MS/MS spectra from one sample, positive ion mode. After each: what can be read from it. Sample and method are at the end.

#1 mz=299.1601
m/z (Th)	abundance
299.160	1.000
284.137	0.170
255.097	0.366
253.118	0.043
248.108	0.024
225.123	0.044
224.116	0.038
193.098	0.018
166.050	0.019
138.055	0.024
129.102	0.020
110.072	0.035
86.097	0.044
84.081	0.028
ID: Ion formula probably C14H23N2O5+. Another ion of the same compound would help confirm this. Estimated probability 0.57. Eluted at 129 s.
Assigned peaks: m/z 84.081 C5H10N+; m/z 86.097 C5H12N+; m/z 129.102 C6H13N2O+; m/z 138.055 C7H8NO2+; m/z 166.050 C8H8NO3+; m/z 193.098 C10H13N2O2+; m/z 224.116 C11H16N2O3+•; m/z 225.123 C11H17N2O3+ (C3H6O2 lost); m/z 253.118 C12H17N2O4+ (C2H6O lost); m/z 255.097 C11H15N2O5+ (C3H8 lost); m/z 284.137 C13H20N2O5+•; m/z 299.160 precursor

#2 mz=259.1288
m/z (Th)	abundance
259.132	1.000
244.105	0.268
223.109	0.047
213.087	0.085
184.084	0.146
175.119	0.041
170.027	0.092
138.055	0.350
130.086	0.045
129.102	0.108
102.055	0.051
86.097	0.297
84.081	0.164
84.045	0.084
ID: Losses from the precursor: 2 H2O to 223.109, C2H6O to 213.087, C5H7NO3 to 130.086. Low-mass fragments fit 138.055 C7H8NO2+, 130.086 C6H12NO2+, 129.102 C6H13N2O+, 102.055 C4H8NO2+. Eluted at 93 s.

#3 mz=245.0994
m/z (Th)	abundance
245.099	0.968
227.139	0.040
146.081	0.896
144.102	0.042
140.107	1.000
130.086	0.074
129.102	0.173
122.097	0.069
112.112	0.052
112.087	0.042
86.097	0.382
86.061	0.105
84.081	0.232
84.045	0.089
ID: Low-mass fragments fit 140.107 C8H14NO+, 129.102 C6H13N2O+, 122.097 C8H12N+. Eluted at 105 s.

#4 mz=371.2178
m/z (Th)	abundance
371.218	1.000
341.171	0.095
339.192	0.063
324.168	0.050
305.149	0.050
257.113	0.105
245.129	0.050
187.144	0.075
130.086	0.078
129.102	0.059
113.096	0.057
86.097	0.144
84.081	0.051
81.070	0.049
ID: Losses from the precursor: CH4O to 339.192. Low-mass fragments fit 130.086 C6H12NO2+, 129.102 C6H13N2O+, 113.096 C7H13O+. Eluted at 250 s.

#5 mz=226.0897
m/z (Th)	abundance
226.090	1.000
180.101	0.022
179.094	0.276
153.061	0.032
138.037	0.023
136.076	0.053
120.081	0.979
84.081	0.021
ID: Ion formula probably C11H16NO2S+. Estimated probability 0.56. Eluted at 131 s.
Assigned peaks: m/z 120.081 C8H10N+; m/z 136.076 C8H10NO+ (C3H6OS lost); m/z 179.094 C10H13NO2+•; m/z 226.090 precursor

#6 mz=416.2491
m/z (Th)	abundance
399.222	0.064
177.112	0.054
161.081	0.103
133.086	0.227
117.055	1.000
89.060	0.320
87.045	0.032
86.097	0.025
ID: Tentatively COC(=O)COCCOCCOCCOCCOCCOCCOCCO or a related isomer (C17H34O10, [M+NH4]+). Class: Carboxylic acids and derivatives. Estimated probability 0.52. Eluted at 256 s.
Assigned peaks: m/z 89.060 C4H9O2+; m/z 117.055 C5H9O3+; m/z 161.081 C7H13O4+; m/z 177.112 C8H17O4+; m/z 399.222 C17H35O10+ (NH3 lost)
Possible structures for C17H34O10 [M+NH4]+ (probability): COC(=O)COCCOCCOCCOCCOCCOCCOCCO, p=38%; other, p=62%

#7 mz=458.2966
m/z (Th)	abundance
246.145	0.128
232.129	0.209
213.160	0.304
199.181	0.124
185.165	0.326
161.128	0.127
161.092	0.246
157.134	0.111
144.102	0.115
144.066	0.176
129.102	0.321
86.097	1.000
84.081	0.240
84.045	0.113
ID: Ion formula probably C21H40N5O6+. Estimated probability 0.57. Eluted at 211 s.
Assigned peaks: m/z 84.045 C4H6NO+; m/z 84.081 C5H10N+; m/z 86.097 C5H12N+; m/z 129.102 C6H13N2O+; m/z 144.066 C6H10NO3+; m/z 144.102 C7H14NO2+; m/z 157.134 C8H17N2O+; m/z 161.092 C6H13N2O3+; m/z 161.128 C7H17N2O2+; m/z 185.165 C10H21N2O+; m/z 199.181 C11H23N2O+; m/z 213.160 C11H21N2O2+; m/z 232.129 C9H18N3O4+; m/z 246.145 C10H20N3O4+

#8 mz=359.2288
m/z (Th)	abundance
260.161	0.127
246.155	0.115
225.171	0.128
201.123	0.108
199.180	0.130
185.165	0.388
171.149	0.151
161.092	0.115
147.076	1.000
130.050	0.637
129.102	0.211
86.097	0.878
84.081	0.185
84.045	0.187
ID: Low-mass fragments fit 171.149 C9H19N2O+, 161.092 C6H13N2O3+, 147.076 C5H11N2O3+, 130.050 C5H8NO3+, 129.102 C6H13N2O+. Eluted at 100 s.

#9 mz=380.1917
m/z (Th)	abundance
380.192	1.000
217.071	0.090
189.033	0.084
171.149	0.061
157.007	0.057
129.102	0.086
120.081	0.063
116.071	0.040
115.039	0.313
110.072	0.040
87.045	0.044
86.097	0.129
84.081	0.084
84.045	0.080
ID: Ion formula probably C16H30NO9+. Another ion of the same compound would help confirm this. Estimated probability 0.62. Eluted at 179 s.
Assigned peaks: m/z 84.045 C4H6NO+; m/z 84.081 C5H10N+; m/z 86.097 C5H12N+; m/z 87.045 C4H7O2+; m/z 115.039 C5H7O3+; m/z 116.071 C5H10NO2+; m/z 120.081 C8H10N+; m/z 217.071 C9H13O6+; m/z 380.192 precursor

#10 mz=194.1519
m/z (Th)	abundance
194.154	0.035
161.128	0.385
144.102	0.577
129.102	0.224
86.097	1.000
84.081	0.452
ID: Unassigned. Eluted at 171 s.

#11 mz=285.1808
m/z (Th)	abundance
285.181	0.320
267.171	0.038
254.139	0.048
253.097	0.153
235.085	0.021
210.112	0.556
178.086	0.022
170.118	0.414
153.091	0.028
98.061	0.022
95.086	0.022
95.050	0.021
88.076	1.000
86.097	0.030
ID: Ion formula probably C14H25N2O4+. Estimated probability 0.82. Eluted at 269 s.
Assigned peaks: m/z 88.076 C4H10NO+; m/z 170.118 C9H16NO2+; m/z 210.112 C11H16NO3+ (C3H9NO lost); m/z 254.139 C13H20NO4+ (CH5N lost); m/z 285.181 precursor

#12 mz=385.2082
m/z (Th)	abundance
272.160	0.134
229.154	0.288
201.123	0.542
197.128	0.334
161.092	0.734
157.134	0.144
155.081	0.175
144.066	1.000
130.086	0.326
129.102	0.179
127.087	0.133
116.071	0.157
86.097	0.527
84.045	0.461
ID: Ion formula probably C17H29N4O6+. Estimated probability 0.51. Eluted at 227 s.
Assigned peaks: m/z 84.045 C4H6NO+; m/z 86.097 C5H12N+; m/z 116.071 C5H10NO2+; m/z 127.087 C6H11N2O+; m/z 129.102 C6H13N2O+; m/z 130.086 C6H12NO2+; m/z 144.066 C6H10NO3+; m/z 155.081 C7H11N2O2+; m/z 157.134 C8H17N2O+; m/z 161.092 C6H13N2O3+; m/z 197.128 C10H17N2O2+; m/z 201.123 C9H17N2O3+; m/z 229.154 C11H21N2O3+; m/z 272.160 C12H22N3O4+

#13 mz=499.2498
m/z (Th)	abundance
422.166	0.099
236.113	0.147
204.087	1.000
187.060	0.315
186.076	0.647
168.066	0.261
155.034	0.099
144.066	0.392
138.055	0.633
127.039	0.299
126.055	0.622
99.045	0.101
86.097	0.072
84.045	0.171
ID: Ion C20H39N2O12+, likely [M+NH4]+ of C20H35NO12; structure open. Class: Organooxygen compounds. Estimated probability 0.82. Eluted at 134 s.
Assigned peaks: m/z 84.045 C4H6NO+; m/z 86.097 C5H12N+; m/z 99.045 C5H7O2+; m/z 126.055 C6H8NO2+; m/z 127.039 C6H7O3+; m/z 138.055 C7H8NO2+; m/z 144.066 C6H10NO3+; m/z 155.034 C7H7O4+; m/z 168.066 C8H10NO3+; m/z 186.076 C8H12NO4+; m/z 187.060 C8H11O5+; m/z 204.087 C8H14NO5+; m/z 236.113 C9H18NO6+; m/z 422.166 C17H28NO11+ (C3H11NO lost)

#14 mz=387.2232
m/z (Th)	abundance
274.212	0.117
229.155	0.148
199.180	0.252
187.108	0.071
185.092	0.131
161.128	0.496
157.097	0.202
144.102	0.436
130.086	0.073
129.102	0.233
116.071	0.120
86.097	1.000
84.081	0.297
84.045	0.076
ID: Ion C17H31N4O6+, likely [M+H]+ of C17H30N4O6; structure open. Class: Polypeptides. Estimated probability 0.89. Eluted at 177 s.
Assigned peaks: m/z 84.045 C4H6NO+; m/z 84.081 C5H10N+; m/z 86.097 C5H12N+; m/z 116.071 C5H10NO2+; m/z 129.102 C6H13N2O+; m/z 130.086 C6H12NO2+; m/z 144.102 C7H14NO2+; m/z 157.097 C7H13N2O2+; m/z 161.128 C7H17N2O2+; m/z 185.092 C8H13N2O3+; m/z 187.108 C8H15N2O3+; m/z 199.180 C11H23N2O+; m/z 229.155 C11H21N2O3+; m/z 274.212 C13H28N3O3+

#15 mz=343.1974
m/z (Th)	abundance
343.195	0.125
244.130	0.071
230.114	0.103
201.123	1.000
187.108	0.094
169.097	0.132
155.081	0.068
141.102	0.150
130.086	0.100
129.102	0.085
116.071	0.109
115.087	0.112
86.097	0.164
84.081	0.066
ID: Ion formula probably C15H27N4O5+. Estimated probability 0.79. Eluted at 105 s.
Assigned peaks: m/z 84.081 C5H10N+; m/z 86.097 C5H12N+; m/z 115.087 C5H11N2O+; m/z 116.071 C5H10NO2+; m/z 129.102 C6H13N2O+; m/z 130.086 C6H12NO2+; m/z 141.102 C7H13N2O+; m/z 155.081 C7H11N2O2+; m/z 169.097 C8H13N2O2+; m/z 187.108 C8H15N2O3+; m/z 201.123 C9H17N2O3+; m/z 230.114 C9H16N3O4+; m/z 244.130 C10H18N3O4+ (C5H9NO lost); m/z 343.195 precursor

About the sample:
Source given for the study: environmental samples
MS platform: Q Exactive
Study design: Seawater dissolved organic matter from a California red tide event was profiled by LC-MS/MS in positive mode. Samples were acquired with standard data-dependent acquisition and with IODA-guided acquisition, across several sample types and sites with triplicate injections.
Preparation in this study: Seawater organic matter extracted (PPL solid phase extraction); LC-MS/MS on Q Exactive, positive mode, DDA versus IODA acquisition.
This injection: material: seawater dissolved organic matter; method: IODA acquisition, positive mode
Data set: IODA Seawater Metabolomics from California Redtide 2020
